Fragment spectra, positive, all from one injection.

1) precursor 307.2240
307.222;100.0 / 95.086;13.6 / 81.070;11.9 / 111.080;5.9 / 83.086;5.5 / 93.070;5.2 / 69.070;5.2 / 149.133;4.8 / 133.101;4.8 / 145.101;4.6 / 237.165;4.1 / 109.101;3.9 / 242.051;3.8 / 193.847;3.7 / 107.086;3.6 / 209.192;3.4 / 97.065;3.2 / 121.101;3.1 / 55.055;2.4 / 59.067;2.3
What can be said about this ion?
Fragments with one fitting formula: 111.080 C7H11O+, 109.101 C8H13+, 107.086 C8H11+, 97.065 C6H9O+, 95.086 C7H11+, 93.070 C7H9+, 83.086 C6H11+, 81.070 C6H9+, 69.070 C5H9+, 55.055 C4H7+. RT 293 s.

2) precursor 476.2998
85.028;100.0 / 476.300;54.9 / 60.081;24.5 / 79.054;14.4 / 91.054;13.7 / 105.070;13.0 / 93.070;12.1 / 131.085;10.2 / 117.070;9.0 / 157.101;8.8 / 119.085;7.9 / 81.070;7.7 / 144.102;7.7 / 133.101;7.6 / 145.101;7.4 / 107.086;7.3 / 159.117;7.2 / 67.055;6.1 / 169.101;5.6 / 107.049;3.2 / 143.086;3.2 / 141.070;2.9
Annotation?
A weak lead: CAR 20:6;O2, C27H41NO6, [M+H]+. RT 294 s.
Annotated peaks: 60.081 C3H10N+ | 67.055 C5H7+ | 79.054 C6H7+ | 81.070 C6H9+ | 85.028 C4H5O2+ | 91.054 C7H7+ | 93.070 C7H9+ | 105.070 C8H9+ | 107.086 C8H11+ | 117.070 C9H9+ | 119.085 C9H11+ | 131.085 C10H11+ | 133.101 C10H13+ | 144.102 C7H14NO2+ | 145.101 C11H13+ | 157.101 C12H13+ | 159.117 C12H15+ | 169.101 C13H13+ | 476.300 C27H42NO6+ precursor

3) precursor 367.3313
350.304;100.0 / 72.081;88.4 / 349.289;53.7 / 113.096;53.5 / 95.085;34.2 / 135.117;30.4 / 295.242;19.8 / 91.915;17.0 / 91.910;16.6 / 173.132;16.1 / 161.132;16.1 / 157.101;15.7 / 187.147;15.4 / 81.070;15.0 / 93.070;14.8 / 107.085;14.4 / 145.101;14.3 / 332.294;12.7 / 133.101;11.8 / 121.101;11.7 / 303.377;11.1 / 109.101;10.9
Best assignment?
A weak lead: FA 18:2;O amide of putrescine, C22H42N2O2, [M+H]+. RT 294 s.
Annotated peaks: 72.081 C4H10N+ | 81.070 C6H9+ | 93.070 C7H9+ | 95.085 C7H11+ | 107.085 C8H11+ | 109.101 C8H13+ | 113.096 C7H13O+ | 121.101 C9H13+ | 133.101 C10H13+ | 135.117 C10H15+ | 145.101 C11H13+ | 157.101 C12H13+ | 161.132 C12H17+ | 173.132 C13H17+ | 187.147 C14H19+ | 332.294 C22H38NO+ | 350.304 C22H40NO2+

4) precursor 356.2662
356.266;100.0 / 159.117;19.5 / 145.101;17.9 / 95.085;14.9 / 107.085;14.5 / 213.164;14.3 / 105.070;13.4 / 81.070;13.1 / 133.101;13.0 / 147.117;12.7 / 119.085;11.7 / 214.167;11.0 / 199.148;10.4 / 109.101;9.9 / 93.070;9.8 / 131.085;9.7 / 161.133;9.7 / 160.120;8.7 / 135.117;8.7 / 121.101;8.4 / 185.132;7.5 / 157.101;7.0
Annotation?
Composition C24H35O2+; not identified further. Class: Steroids and steroid derivatives. What was isolated is the M+1 isotope of that ion. RT 295 s.

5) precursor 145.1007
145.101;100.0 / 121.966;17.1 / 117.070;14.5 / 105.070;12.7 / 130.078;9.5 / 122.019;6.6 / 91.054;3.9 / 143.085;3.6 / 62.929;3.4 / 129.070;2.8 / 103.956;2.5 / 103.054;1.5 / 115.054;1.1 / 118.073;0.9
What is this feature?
Composition C11H13+; not identified further. RT 297 s.
Annotated peaks: 91.054 C7H7+ | 103.054 C8H7+ | 105.070 C8H9+ | 115.054 C9H7+ | 117.070 C9H9+ | 129.070 C10H9+ | 130.078 C10H10+• | 145.101 C11H13+ precursor

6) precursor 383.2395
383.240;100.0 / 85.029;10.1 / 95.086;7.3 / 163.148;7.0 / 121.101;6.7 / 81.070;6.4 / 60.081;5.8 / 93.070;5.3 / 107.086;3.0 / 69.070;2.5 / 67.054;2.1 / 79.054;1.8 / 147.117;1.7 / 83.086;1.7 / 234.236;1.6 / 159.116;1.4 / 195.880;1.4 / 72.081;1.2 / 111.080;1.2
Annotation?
Fragments with one fitting formula: 163.148 C12H19+, 159.116 C12H15+, 147.117 C11H15+, 121.101 C9H13+, 107.086 C8H11+, 95.086 C7H11+, 93.070 C7H9+, 85.029 C4H5O2+, 83.086 C6H11+, 81.070 C6H9+, 79.054 C6H7+, 72.081 C4H10N+, 69.070 C5H9+, 67.054 C5H7+, 60.081 C3H10N+. Commonly read as 85.029 (the acylcarnitine marker), though other structures fit. RT 298 s.

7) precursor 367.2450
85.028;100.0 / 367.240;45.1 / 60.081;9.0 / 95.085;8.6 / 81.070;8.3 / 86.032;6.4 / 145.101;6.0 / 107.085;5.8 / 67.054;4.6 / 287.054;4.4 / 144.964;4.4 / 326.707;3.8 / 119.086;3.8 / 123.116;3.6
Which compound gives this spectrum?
[M+Na]+ of C19H36O5; a weak lead is bempedoic acid, CC(C)(CCCCCC(O)CCCCCC(C)(C)C(=O)O)C(=O)O or something close to it. This scan alone may not settle the call. RT 298 s.
Annotated peaks: 67.054 C5H7+ | 81.070 C6H9+ | 85.028 C4H5O2+ | 95.085 C7H11+ | 107.085 C8H11+ | 145.101 C11H13+
Possible structures for C19H36O5 [M+Na]+ (probability): bempedoic acid, CC(C)(CCCCCC(O)CCCCCC(C)(C)C(=O)O)C(=O)O: 0.53 | something else: 0.47

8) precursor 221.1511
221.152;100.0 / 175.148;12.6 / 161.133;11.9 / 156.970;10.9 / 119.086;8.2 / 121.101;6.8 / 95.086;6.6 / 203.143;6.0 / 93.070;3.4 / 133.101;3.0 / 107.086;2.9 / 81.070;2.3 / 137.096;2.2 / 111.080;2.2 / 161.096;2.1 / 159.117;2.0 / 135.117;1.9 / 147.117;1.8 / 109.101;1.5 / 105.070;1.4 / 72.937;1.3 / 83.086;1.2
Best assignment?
Ion C12H22NaO2+, likely [M+Na]+ of C12H22O2; structure open. Another ion of the same compound would help confirm this. RT 299 s.
Annotated peaks: 81.070 C6H9+ | 83.086 C6H11+ | 93.070 C7H9+ | 95.086 C7H11+ | 105.070 C8H9+ | 107.086 C8H11+ | 109.101 C8H13+ | 111.080 C7H11O+ | 119.086 C9H11+ | 121.101 C9H13+ | 133.101 C10H13+ | 135.117 C10H15+ | 137.096 C9H13O+ | 147.117 C11H15+ | 161.133 C12H17+ | 221.152 C12H22NaO2+ precursor

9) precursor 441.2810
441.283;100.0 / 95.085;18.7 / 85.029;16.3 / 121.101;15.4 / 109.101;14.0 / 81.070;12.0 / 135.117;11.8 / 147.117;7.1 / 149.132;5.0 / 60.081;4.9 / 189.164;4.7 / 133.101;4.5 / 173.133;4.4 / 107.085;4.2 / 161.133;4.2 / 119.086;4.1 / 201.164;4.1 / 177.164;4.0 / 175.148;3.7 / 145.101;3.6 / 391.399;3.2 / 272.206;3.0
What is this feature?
Fragments with one fitting formula: 173.133 C13H17+, 161.133 C12H17+, 149.132 C11H17+, 147.117 C11H15+, 145.101 C11H13+, 135.117 C10H15+, 133.101 C10H13+, 121.101 C9H13+, 119.086 C9H11+, 109.101 C8H13+, 107.085 C8H11+, 95.085 C7H11+, 85.029 C4H5O2+, 81.070 C6H9+, 60.081 C3H10N+. Commonly read as 85.029 (the acylcarnitine marker), though other structures fit. RT 299 s.

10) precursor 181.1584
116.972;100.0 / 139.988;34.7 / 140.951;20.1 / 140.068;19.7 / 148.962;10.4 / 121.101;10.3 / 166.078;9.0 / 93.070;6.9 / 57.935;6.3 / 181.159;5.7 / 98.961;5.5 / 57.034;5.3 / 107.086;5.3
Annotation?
Composition C12H21O+; not identified further. Much of the strong signal is not assigned to this ion. RT 300 s.

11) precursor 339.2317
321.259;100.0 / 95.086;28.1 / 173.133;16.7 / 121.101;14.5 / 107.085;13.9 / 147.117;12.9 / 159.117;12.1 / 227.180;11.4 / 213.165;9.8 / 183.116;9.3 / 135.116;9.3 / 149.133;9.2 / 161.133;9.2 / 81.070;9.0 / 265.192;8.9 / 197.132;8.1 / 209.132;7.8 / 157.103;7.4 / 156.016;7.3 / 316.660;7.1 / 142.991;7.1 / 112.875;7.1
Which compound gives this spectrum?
Best ion formula, uncertain: C23H31O2+. The call may need more than this one scan. RT 306 s.
Annotated peaks: 81.070 C6H9+ | 95.086 C7H11+ | 107.085 C8H11+ | 121.101 C9H13+ | 135.116 C10H15+ | 147.117 C11H15+ | 149.133 C11H17+ | 159.117 C12H15+ | 161.133 C12H17+ | 173.133 C13H17+ | 183.116 C14H15+ | 197.132 C15H17+ | 209.132 C16H17+ | 213.165 C16H21+ | 227.180 C17H23+

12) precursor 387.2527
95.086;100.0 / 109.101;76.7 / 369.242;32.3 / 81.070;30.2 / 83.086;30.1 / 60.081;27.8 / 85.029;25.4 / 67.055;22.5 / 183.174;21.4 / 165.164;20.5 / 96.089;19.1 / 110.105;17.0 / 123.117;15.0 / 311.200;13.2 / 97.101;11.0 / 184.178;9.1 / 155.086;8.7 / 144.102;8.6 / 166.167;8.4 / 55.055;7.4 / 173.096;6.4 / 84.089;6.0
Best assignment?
Composition C24H35O4+; not identified further. This scan alone may not settle the call. RT 306 s.
Annotated peaks: 55.055 C4H7+ | 67.055 C5H7+ | 81.070 C6H9+ | 83.086 C6H11+ | 85.029 C4H5O2+ | 95.086 C7H11+ | 97.101 C7H13+ | 109.101 C8H13+ | 123.117 C9H15+ | 155.086 C12H11+ | 165.164 C12H21+ | 173.096 C12H13O+ | 183.174 C12H23O+ | 311.200 C21H27O2+ | 369.242 C24H33O3+

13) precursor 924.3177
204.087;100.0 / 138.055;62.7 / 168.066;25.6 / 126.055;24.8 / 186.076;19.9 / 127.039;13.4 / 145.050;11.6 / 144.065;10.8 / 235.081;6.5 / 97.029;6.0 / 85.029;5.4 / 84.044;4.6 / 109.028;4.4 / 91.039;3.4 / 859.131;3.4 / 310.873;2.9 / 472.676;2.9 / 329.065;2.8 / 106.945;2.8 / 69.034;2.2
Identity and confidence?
Best ion formula, uncertain: C35H58NO27+. RT 307 s.
Annotated peaks: 84.044 C4H6NO+ | 85.029 C4H5O2+ | 97.029 C5H5O2+ | 109.028 C6H5O2+ | 126.055 C6H8NO2+ | 127.039 C6H7O3+ | 138.055 C7H8NO2+ | 144.065 C6H10NO3+ | 145.050 C6H9O4+ | 168.066 C8H10NO3+ | 186.076 C8H12NO4+ | 204.087 C8H14NO5+ | 235.081 C9H15O7+

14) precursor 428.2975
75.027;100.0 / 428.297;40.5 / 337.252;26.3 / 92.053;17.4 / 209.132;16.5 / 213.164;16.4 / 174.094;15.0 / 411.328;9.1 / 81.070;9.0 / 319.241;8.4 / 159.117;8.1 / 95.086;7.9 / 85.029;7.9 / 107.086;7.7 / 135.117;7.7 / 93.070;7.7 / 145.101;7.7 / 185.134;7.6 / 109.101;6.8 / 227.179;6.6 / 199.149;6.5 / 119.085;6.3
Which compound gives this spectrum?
Best ion formula, uncertain: C27H42NOS+. RT 307 s.
Annotated peaks: 75.027 C3H7S+ | 81.070 C6H9+ | 92.053 C3H10NS+ | 93.070 C7H9+ | 95.086 C7H11+ | 107.086 C8H11+ | 109.101 C8H13+ | 119.085 C9H11+ | 135.117 C10H15+ | 145.101 C11H13+ | 159.117 C12H15+ | 174.094 C8H16NOS+ | 199.149 C15H19+ | 209.132 C16H17+ | 213.164 C16H21+ | 227.179 C17H23+ | 319.241 C24H31+ | 337.252 C24H33O+ | 428.297 C27H42NOS+ precursor
Possible structures for C27H45NO3S [M+H-2H2O]+ (probability): CSCCNC(=O)CCC(C)C1CCC2C3C=CC4CC(O)CCC4(C)C3CC(O)C12C (in silico): 0.19 | something else: 0.81

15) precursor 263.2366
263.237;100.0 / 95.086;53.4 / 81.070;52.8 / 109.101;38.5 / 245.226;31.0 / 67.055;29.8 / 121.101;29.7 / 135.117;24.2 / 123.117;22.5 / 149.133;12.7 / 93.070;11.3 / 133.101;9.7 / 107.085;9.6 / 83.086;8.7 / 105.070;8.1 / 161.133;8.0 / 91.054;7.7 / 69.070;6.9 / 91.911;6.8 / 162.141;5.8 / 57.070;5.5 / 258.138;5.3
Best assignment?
Composition C18H31O+; not identified further. Class: Fatty Acyls. RT 310 s.
Annotated peaks: 57.070 C4H9+ | 67.055 C5H7+ | 69.070 C5H9+ | 81.070 C6H9+ | 83.086 C6H11+ | 91.054 C7H7+ | 93.070 C7H9+ | 95.086 C7H11+ | 105.070 C8H9+ | 107.085 C8H11+ | 109.101 C8H13+ | 121.101 C9H13+ | 123.117 C9H15+ | 133.101 C10H13+ | 135.117 C10H15+ | 149.133 C11H17+ | 161.133 C12H17+ | 245.226 C18H29+ | 263.237 C18H31O+ precursor

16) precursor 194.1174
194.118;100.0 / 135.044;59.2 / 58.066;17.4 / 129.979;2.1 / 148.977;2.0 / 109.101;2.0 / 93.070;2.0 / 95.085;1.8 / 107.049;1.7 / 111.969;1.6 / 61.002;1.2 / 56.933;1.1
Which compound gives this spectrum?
Tentatively (4-carboxyphenyl)methyl-trimethylazanium, C[N+](C)(C)Cc1ccc(C(=O)O)cc1 (C11H16NO2, [M]+). RT 313 s.
Annotated peaks: 58.066 C3H8N+ | 135.044 C8H7O2+ | 194.118 C11H16NO2+ precursor
Possible structures for C11H16NO2 [M]+ (probability): (4-carboxyphenyl)methyl-trimethylazanium, C[N+](C)(C)Cc1ccc(C(=O)O)cc1: 0.58 | (3-carboxyphenyl)methyl-trimethylazanium, C[N+](C)(C)Cc1cccc(C(=O)O)c1: 0.06 | something else: 0.36

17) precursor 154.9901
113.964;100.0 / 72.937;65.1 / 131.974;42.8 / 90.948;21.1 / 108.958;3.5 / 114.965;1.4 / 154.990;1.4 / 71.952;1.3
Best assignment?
Likely inorganic or metal-containing ion. RT 315 s.

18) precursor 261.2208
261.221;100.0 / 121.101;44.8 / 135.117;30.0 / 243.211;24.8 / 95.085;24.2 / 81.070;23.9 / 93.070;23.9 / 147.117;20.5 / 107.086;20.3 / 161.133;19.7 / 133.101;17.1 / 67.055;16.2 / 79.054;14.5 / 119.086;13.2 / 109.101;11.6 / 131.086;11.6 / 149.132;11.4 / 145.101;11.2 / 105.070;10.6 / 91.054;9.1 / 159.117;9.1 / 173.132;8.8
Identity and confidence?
A weak lead: FA 18:3, C18H30O2, [M+H-H2O]+. RT 319 s.
Annotated peaks: 67.055 C5H7+ | 79.054 C6H7+ | 81.070 C6H9+ | 91.054 C7H7+ | 93.070 C7H9+ | 95.085 C7H11+ | 105.070 C8H9+ | 107.086 C8H11+ | 109.101 C8H13+ | 119.086 C9H11+ | 121.101 C9H13+ | 131.086 C10H11+ | 133.101 C10H13+ | 135.117 C10H15+ | 145.101 C11H13+ | 147.117 C11H15+ | 149.132 C11H17+ | 159.117 C12H15+ | 161.133 C12H17+ | 173.132 C13H17+ | 243.211 C18H27+ | 261.221 C18H29O+ precursor

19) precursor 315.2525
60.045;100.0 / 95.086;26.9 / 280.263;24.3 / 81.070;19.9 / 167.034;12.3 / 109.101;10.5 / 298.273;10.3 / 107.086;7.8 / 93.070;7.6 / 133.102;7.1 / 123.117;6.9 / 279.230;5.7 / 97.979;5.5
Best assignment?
Composition C18H35O4+; not identified further. This scan alone may not settle the call. RT 321 s.

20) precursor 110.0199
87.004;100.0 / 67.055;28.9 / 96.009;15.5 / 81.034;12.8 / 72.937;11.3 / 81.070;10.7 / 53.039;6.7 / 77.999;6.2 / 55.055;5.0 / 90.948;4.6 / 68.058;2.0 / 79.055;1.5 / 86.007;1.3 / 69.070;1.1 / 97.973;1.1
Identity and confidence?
Likely magnesium adduct ion: MgC2H4N3O+. This scan alone may not settle the call. RT 326 s.

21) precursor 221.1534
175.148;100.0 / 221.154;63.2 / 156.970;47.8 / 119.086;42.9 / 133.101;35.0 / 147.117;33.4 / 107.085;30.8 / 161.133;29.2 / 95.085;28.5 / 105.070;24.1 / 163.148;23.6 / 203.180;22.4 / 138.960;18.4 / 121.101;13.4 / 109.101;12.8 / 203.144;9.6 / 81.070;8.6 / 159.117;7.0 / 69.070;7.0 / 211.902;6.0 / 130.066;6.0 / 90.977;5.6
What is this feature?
Best ion formula, uncertain: C14H21O2+. RT 329 s.
Annotated peaks: 69.070 C5H9+ | 81.070 C6H9+ | 95.085 C7H11+ | 105.070 C8H9+ | 107.085 C8H11+ | 109.101 C8H13+ | 119.086 C9H11+ | 121.101 C9H13+ | 133.101 C10H13+ | 147.117 C11H15+ | 159.117 C12H15+ | 161.133 C12H17+ | 163.148 C12H19+ | 175.148 C13H19+ | 203.144 C14H19O+ | 221.154 C14H21O2+ precursor

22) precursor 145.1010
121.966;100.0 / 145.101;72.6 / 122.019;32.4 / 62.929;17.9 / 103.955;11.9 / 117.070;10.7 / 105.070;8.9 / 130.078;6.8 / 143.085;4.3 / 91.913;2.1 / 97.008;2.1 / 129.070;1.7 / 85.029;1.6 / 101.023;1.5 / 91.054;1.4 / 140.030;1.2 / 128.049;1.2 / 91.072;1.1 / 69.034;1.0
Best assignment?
Composition C11H13+; not identified further. This scan alone may not settle the call. Much of the strong signal is not assigned to this ion. RT 329 s.

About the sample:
Sample origin: Mus musculus
Acquired on: Q Exactive
This injection: latitude and longitude as deposited: 40.10 N, 107.25 W; material: feces; social defeat: SHC; method: C18 reverse phase, positive mode, Q Exactive; setting: normal light:dark cycle; strain: C57BL/6N; time: day 48; treatment: heat-killed Mycobacterium vaccae immunization (vs vehicle)
Study: ONR Primary - Stool
Keywords: GNPS, stool, sleep, metabolomics
Repository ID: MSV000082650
